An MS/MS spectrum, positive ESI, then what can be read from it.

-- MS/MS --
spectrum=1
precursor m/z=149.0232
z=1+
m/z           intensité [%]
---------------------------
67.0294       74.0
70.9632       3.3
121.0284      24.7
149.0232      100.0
Best ion formula, uncertain: C8H5O3+. Observed at 0.1 min.

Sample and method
Mass spectrometer: Q Exactive
Run details: run type: blank; method: Kinetex 2.6 um C18
Project: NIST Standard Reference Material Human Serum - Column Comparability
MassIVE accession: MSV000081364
